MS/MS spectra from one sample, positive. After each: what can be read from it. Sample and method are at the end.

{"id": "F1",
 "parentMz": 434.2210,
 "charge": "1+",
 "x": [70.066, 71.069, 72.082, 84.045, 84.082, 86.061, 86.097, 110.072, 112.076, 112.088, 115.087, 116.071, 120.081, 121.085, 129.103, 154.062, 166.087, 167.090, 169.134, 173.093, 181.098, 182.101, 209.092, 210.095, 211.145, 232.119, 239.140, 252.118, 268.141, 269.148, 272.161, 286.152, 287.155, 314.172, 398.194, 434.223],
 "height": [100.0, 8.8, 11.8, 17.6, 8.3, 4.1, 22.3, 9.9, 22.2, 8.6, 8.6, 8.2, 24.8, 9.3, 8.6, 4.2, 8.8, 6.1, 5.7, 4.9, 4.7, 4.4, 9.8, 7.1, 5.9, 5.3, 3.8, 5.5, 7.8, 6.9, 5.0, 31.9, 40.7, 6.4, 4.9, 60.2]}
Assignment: Small ions: 169.134 C9H17N2O+, 166.087 C9H12NO2+, 129.103 C6H13N2O+, 120.081 C8H10N+, 116.071 C5H10NO2+, 115.087 C5H11N2O+, 112.076 C6H10NO+, 110.072 C5H8N3+, 86.097 C5H12N+, 84.045 C4H6NO+, 72.082 C4H10N+. Possible markers: 120.081 (phenylalanine immonium), 86.097 (leucine or isoleucine immonium), 84.045 (glutamate or glutamine fragment). Formula: undetermined. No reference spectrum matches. Retention 2.9 min.

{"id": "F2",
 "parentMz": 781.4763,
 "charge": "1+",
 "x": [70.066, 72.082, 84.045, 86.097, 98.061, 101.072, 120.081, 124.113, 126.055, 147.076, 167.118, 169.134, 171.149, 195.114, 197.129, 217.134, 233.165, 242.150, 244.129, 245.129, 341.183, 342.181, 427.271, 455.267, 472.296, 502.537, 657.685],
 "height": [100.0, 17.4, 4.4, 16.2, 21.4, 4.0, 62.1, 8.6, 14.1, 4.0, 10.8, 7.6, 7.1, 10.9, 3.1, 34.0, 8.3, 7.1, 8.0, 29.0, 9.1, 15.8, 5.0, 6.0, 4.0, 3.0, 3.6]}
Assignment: Small ions: 169.134 C9H17N2O+, 126.055 C6H8NO2+, 124.113 C8H14N+, 120.081 C8H10N+, 98.061 C5H8NO+, 86.097 C5H12N+. Possible markers: 120.081 (phenylalanine immonium), 86.097 (leucine or isoleucine immonium). Formula: undetermined. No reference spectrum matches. Retention 5.9 min.

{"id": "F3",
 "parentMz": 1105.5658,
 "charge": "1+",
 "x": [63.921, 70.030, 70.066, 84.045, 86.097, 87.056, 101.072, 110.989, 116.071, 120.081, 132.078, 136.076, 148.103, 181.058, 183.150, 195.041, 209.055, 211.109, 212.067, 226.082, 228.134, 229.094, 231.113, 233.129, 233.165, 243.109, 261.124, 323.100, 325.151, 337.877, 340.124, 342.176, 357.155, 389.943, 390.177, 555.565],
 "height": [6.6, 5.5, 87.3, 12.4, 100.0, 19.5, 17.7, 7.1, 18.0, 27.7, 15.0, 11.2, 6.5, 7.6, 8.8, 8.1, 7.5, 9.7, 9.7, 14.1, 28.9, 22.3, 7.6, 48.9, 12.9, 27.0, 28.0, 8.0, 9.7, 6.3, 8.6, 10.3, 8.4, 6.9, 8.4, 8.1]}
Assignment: Small ions: 136.076 C8H10NO+, 120.081 C8H10N+, 116.071 C5H10NO2+, 101.072 C4H9N2O+, 87.056 C3H7N2O+, 86.097 C5H12N+, 84.045 C4H6NO+, 70.030 C3H4NO+. Possible markers: 120.081 (phenylalanine immonium), 86.097 (leucine or isoleucine immonium). Formula: undetermined. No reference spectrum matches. Retention 5.9 min.

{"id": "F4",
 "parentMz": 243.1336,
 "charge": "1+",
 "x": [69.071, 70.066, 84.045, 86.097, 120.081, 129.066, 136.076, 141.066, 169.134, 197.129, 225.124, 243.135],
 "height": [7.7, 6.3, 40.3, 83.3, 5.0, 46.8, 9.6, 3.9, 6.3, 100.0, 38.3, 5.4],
 "annotation": ["C5H9+", "C4H8N+", "C4H6NO+", "C5H12N+", "C8H10N+", "C5H9N2O2+", "C8H10NO+", "", "C9H17N2O+ loss of C2H2O3", "C10H17N2O2+ loss of CH2O2", "C11H17N2O3+ loss of H2O", "C11H19N2O4+ precursor"]}
Assignment: Likely formula C11H18N2O4 ([M+H]+, ion C11H19N2O4+). Class: Carboxylic acids and derivatives. Retention 2.9 min.
Structure candidates for C11H18N2O4 [M+H]+, most likely first: 0.07 3-(5-butan-2-yl-3,6-dioxopiperazin-2-yl)propanoic acid, CCC(C)C1NC(=O)C(CCC(=O)O)NC1=O | 0.06 PyroglutamylIsoleucine, CCC(C)C(NC(=O)C1CCC(=O)N1)C(=O)O | 0.05 Pyroglutamylleucine, CC(C)CC(NC(=O)C1CCC(=O)N1)C(=O)O | 0.82 something else

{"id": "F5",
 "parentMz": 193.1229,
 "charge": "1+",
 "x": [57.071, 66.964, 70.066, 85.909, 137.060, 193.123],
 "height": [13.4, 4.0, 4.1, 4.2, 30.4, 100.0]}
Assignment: Precursor loses C4H8 to 137.060. Small ions: 70.066 C4H8N+. Formula: undetermined. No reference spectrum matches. Retention 11.1 min.

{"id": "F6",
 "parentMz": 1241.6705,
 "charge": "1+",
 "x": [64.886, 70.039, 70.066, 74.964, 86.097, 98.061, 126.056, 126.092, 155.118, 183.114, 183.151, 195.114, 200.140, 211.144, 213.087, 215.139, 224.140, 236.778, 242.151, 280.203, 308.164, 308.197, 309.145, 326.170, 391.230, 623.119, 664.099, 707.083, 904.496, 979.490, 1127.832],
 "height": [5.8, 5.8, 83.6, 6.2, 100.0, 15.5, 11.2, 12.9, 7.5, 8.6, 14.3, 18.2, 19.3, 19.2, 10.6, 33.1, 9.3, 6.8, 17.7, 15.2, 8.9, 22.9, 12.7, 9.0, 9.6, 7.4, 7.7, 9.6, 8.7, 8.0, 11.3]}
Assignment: Small ions: 126.092 C7H12NO+, 126.056 C6H8NO2+, 98.061 C5H8NO+, 86.097 C5H12N+. Possible markers: 86.097 (leucine or isoleucine immonium). Formula: undetermined. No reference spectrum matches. Retention 5.8 min.

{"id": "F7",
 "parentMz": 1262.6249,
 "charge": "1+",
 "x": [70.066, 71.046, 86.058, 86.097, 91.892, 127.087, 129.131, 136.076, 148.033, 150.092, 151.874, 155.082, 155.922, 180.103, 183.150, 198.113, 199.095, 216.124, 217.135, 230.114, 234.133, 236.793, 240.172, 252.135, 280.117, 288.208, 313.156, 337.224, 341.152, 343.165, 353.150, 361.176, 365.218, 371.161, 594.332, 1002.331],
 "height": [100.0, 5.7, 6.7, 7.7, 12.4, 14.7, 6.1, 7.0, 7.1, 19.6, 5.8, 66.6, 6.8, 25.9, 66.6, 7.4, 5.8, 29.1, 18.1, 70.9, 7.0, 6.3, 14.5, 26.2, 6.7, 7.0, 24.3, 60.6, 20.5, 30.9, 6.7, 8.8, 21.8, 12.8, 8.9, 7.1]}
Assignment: Small ions: 155.082 C7H11N2O2+, 150.092 C9H12NO+, 136.076 C8H10NO+, 127.087 C6H11N2O+. Formula: undetermined. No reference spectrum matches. Retention 5.9 min.

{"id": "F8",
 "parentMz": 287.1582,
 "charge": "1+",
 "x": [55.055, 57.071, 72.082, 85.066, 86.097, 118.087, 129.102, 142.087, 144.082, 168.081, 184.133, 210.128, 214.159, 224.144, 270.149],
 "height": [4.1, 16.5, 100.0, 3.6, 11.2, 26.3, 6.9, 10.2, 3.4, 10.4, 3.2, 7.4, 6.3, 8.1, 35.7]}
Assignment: Small ions: 129.102 C6H13N2O+, 118.087 C5H12NO2+, 86.097 C5H12N+, 72.082 C4H10N+. Formula: undetermined. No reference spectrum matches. Retention 6.7 min.

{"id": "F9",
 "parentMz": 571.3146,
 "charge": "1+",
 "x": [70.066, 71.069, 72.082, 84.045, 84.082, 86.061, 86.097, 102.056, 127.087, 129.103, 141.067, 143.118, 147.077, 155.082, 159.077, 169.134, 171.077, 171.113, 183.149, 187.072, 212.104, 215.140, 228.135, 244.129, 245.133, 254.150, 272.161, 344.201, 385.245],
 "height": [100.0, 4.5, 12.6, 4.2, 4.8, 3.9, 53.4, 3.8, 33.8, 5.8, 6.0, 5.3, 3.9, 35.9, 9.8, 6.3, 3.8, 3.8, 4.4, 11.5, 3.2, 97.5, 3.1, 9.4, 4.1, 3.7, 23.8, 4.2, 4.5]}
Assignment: Small ions: 169.134 C9H17N2O+, 159.077 C6H11N2O3+, 155.082 C7H11N2O2+, 143.118 C7H15N2O+, 141.067 C6H9N2O2+, 129.103 C6H13N2O+, 127.087 C6H11N2O+, 86.097 C5H12N+. Possible markers: 86.097 (leucine or isoleucine immonium). Formula: undetermined. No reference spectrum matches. Retention 4.1 min.

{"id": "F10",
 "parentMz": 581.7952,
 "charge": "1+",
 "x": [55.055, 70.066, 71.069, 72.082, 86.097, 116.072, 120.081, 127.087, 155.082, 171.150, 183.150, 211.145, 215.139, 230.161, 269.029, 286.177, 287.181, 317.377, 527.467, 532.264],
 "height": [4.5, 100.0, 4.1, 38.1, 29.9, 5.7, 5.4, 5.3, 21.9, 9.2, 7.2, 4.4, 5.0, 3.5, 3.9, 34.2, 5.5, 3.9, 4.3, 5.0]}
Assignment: Small ions: 171.150 C9H19N2O+, 155.082 C7H11N2O2+, 127.087 C6H11N2O+, 120.081 C8H10N+, 86.097 C5H12N+, 72.082 C4H10N+. Possible markers: 86.097 (leucine or isoleucine immonium). Formula: undetermined. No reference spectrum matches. Retention 6.3 min.

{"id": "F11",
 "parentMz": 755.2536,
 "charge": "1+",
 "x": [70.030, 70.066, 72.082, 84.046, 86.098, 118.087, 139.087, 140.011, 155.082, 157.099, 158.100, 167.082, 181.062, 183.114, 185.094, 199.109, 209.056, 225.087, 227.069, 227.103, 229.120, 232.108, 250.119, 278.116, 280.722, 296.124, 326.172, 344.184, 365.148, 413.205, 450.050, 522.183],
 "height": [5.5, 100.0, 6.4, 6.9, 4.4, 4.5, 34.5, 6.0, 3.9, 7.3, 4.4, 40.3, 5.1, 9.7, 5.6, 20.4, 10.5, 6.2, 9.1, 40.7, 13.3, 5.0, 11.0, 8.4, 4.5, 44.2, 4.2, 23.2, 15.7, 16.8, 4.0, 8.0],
 "annotation": ["C3H4NO+", "C4H8N+", "C4H10N+", "C4H6NO+", "", "C5H12NO2+", "C7H11N2O+", "C2H7NO4P+", "", "C7H13N2O2+", "", "", "C8H9N2O3+", "C9H15N2O2+", "C6H18O4P+", "C9H15N2O3+", "", "", "", "", "", "C12H14N3O2+", "C12H16N3O3+", "C11H21NO5P+", "", "C13H18N3O5+", "C15H24N3O5+", "", "", "", "", ""]}
Assignment: Best ion formula, uncertain: C27H44N6O17P+. Retention 2.9 min.

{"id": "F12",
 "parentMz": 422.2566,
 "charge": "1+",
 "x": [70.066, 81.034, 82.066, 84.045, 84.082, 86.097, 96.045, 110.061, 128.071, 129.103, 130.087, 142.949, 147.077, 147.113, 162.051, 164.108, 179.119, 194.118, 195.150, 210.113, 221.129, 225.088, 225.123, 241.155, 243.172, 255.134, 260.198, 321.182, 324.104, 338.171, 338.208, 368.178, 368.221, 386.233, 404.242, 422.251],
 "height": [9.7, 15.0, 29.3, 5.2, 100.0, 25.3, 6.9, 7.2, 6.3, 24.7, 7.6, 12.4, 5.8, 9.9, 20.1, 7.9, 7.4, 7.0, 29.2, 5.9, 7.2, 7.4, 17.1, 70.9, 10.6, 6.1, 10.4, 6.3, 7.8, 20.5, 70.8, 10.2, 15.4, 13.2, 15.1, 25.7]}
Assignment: Small ions: 164.108 C10H14NO+, 147.113 C6H15N2O2+, 147.077 C5H11N2O3+, 130.087 C6H12NO2+, 129.103 C6H13N2O+, 128.071 C6H10NO2+, 110.061 C6H8NO+, 96.045 C5H6NO+, 86.097 C5H12N+, 84.082 C5H10N+, 84.045 C4H6NO+, 82.066 C5H8N+. Possible markers: 86.097 (leucine or isoleucine immonium), 84.082 (lysine or pipecolate immonium). Formula: undetermined. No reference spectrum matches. Retention 0.7 min.

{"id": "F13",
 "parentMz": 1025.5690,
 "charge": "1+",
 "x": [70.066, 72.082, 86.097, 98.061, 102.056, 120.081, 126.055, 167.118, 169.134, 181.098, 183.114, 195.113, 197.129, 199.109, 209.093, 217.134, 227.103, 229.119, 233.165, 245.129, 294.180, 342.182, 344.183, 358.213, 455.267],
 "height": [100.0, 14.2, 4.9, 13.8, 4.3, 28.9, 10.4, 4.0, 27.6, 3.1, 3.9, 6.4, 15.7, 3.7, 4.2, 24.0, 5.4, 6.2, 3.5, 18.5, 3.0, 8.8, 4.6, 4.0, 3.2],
 "annotation": ["C4H8N+", "C4H10N+", "C5H12N+", "C5H8NO+", "C4H8NO2+", "C8H10N+", "C6H8NO2+", "C9H15N2O+", "C9H17N2O+", "", "", "C10H15N2O2+", "C10H17N2O2+", "", "C10H13N2O3+", "C13H17N2O+", "C10H15N2O4+", "C10H17N2O4+", "", "C14H17N2O2+", "", "C19H24N3O3+", "", "", ""]}
Assignment: Best ion formula, uncertain: C50H77N10O13+. Retention 6.0 min.

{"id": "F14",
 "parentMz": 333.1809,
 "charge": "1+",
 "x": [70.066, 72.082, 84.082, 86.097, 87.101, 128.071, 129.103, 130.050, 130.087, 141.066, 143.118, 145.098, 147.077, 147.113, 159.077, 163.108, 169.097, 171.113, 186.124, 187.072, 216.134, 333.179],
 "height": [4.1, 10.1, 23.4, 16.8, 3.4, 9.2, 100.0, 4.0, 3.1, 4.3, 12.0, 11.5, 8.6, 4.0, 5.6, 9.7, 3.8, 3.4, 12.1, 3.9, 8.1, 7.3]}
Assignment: Small ions: 163.108 C6H15N2O3+, 159.077 C6H11N2O3+, 147.077 C5H11N2O3+, 145.098 C6H13N2O2+, 143.118 C7H15N2O+, 129.103 C6H13N2O+, 128.071 C6H10NO2+, 86.097 C5H12N+, 84.082 C5H10N+, 72.082 C4H10N+. Possible markers: 86.097 (leucine or isoleucine immonium), 84.082 (lysine or pipecolate immonium). Ranked ion formulas (unconfirmed): C18H25N2O4+ (87% of fragment height). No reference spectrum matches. Retention 0.7 min.

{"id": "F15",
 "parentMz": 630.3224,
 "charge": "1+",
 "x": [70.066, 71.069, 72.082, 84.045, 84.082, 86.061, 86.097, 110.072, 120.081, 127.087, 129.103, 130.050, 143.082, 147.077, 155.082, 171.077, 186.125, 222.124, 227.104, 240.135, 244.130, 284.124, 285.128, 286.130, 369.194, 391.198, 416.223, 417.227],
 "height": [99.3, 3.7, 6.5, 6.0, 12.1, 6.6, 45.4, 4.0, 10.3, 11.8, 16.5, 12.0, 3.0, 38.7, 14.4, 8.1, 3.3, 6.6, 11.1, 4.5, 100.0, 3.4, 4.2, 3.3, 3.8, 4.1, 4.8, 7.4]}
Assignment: Small ions: 171.077 C7H11N2O3+, 155.082 C7H11N2O2+, 147.077 C5H11N2O3+, 130.050 C5H8NO3+, 129.103 C6H13N2O+, 127.087 C6H11N2O+, 120.081 C8H10N+, 86.097 C5H12N+, 86.061 C4H8NO+, 84.082 C5H10N+, 72.082 C4H10N+. Possible markers: 86.097 (leucine or isoleucine immonium). Formula: undetermined. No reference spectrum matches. Retention 3.7 min.

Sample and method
Organism: Akkermansia muciniphila
MS platform: Q Exactive
Sample metadata: time: 24 h; method: C18 reverse phase, positive ESI, Q Exactive; treatment: chemical mixture added; extract: methanol-water 1:1; strain: ATCC BAA-835
Title: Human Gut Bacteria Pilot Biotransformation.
Keywords: biotransformation, hamburger
